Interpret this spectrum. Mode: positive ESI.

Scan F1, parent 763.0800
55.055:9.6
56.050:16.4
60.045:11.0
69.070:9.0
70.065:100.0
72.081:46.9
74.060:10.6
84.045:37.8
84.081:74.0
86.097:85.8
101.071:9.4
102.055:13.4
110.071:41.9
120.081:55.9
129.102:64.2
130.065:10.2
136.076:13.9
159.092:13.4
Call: Small ions: 159.092 C10H11N2+, 136.076 C8H10NO+, 130.065 C9H8N+, 129.102 C6H13N2O+, 120.081 C8H10N+, 110.071 C5H8N3+, 102.055 C4H8NO2+, 101.071 C4H9N2O+, 86.097 C5H12N+, 84.081 C5H10N+, 84.045 C4H6NO+, 74.060 C3H8NO+, 72.081 C4H10N+, 70.065 C4H8N+, 69.070 C5H9+, 60.045 C2H6NO+, 56.050 C3H6N+, 55.055 C4H7+. Possible markers: 120.081 (phenylalanine immonium), 110.071 (histidine immonium), 86.097 (leucine or isoleucine immonium). No confident formula. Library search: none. Retention 271 s.

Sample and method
Organism: Mus musculus
Mass spectrometer: Q Exactive
Preparation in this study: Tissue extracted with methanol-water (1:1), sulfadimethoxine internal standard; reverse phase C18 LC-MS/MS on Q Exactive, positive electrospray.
Extract: methanol-water (1:1)
Method: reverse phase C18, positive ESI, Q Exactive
Dataset: ABX 3D Mouse Plates 1-16
